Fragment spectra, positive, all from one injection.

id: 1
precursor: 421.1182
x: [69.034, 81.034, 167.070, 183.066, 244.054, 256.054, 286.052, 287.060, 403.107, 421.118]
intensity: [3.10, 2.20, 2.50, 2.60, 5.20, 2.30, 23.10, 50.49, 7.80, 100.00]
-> Likely formula C18H20N4O6S ([M+H]+, ion C18H21N4O6S+). Estimated probability 0.80. CE 27.5.
Peaks:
421.118 = C18H21N4O6S+ (precursor)
403.107 = C18H19N4O5S+ (H2O lost)
256.054 = C13H10N3OS+
244.054 = C12H10N3OS+
167.070 = C9H11O3+
81.034 = C5H5O+
69.034 = C4H5O+

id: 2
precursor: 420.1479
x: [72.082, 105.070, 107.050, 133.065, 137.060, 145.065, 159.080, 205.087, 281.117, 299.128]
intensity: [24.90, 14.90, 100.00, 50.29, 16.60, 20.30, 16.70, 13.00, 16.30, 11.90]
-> Tentative composition C21H26NO6S+. Estimated probability 0.60. CE 27.5.
Peaks:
299.128 = C18H19O4+
281.117 = C18H17O3+
205.087 = C12H13O3+
159.080 = C11H11O+
145.065 = C10H9O+
137.060 = C8H9O2+
133.065 = C9H9O+
107.050 = C7H7O+
105.070 = C8H9+
72.082 = C4H10N+

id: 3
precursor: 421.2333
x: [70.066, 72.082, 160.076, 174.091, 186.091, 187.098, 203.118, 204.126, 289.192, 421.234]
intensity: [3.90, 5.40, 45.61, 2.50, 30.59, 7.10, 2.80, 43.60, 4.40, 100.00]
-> Tentative composition C22H33N2O6+. Estimated probability 0.51. CE 27.5.
Peaks:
421.234 = C22H33N2O6+ (precursor)
289.192 = C17H25N2O2+
204.126 = C12H16N2O+•
203.118 = C12H15N2O+
186.091 = C12H12NO+
174.091 = C11H12NO+
160.076 = C10H10NO+
72.082 = C4H10N+
70.066 = C4H8N+

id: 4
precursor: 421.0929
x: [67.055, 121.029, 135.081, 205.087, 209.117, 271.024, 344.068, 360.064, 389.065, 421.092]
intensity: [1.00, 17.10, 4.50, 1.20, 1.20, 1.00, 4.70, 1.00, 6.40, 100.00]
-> Ranked ion formulas (unconfirmed): C23H17O8+ (score 0.52, explains 78%). Top candidate: [M+H]+ of C23H16O8. Assuming C23H17O8+: fragment formulas: 389.065 C22H13O7+, 121.029 C7H5O2+, 67.055 C5H7+. CE 27.5.

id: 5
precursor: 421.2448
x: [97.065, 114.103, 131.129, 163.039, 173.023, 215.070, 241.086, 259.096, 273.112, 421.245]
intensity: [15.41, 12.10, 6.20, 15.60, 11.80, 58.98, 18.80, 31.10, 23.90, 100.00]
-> Ranked ion formulas (unconfirmed): C21H33N4O5+ (score 0.15, explains 80%). By mass alone: 131.129 C5H15N4+, 114.103 C5H12N3+, 97.065 C6H9O+. CE 27.5.

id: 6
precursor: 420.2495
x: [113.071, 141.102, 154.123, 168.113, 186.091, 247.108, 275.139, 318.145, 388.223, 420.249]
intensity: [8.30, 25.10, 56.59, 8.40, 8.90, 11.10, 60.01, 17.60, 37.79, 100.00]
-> Likely formula C22H33N3O5 ([M+H]+, ion C22H34N3O5+). Estimated probability 0.74. CE 27.5.
Structure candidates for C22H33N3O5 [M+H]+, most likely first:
CCC(=O)Nc1ccc2c(c1)C(=O)N(C)CC(OC)C(C)CN(C(C)=O)C(C)CO2 0.15
COC1CN(C)C(=O)c2ccc(NC(=O)C3CCC3)cc2OCC(C)NCC1CO (in silico) 0.08
CCC(=O)Nc1ccc2c(c1)C(=O)NCC(OC)C(C)CN(C(=O)CC)C(C)CO2 (in silico) 0.03
something else 0.74
Peaks:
420.249 = C22H34N3O5+ (precursor)
388.223 = C21H30N3O4+ (CH4O lost)
318.145 = C16H20N3O4+
275.139 = C15H19N2O3+
247.108 = C13H15N2O3+
186.091 = C12H12NO+
168.113 = C8H14N3O+
154.123 = C9H16NO+
141.102 = C7H13N2O+
113.071 = C5H9N2O+

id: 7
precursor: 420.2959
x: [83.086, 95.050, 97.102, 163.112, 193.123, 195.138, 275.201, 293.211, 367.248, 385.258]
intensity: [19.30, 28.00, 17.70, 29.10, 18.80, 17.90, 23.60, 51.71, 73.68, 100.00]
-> Tentative composition C21H42NO7+. Estimated probability 0.84. CE 27.5.
Peaks:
385.258 = C21H37O6+ (H2O + NH3 lost)
367.248 = C21H35O5+ (2 H2O + NH3 lost)
293.211 = C18H29O3+
275.201 = C18H27O2+
195.138 = C12H19O2+
193.123 = C12H17O2+
163.112 = C11H15O+
97.102 = C7H13+
95.050 = C6H7O+
83.086 = C6H11+

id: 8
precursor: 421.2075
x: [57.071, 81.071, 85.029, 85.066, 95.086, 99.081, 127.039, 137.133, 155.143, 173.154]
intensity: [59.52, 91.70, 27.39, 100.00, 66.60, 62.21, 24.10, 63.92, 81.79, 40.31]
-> By mass alone: 173.154 C10H21O2+, 155.143 C10H19O+, 137.133 C10H17+, 127.039 C6H7O3+, 99.081 C6H11O+, 95.086 C7H11+, 85.066 C5H9O+, 85.029 C4H5O2+. CE 27.5.

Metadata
Organism listed for the study: Selaginella moellendorffii
MS platform: Q Exactive
Dataset: Reference metabolome of Selaginella moellendorffii, several tissues, redundant spectra removed
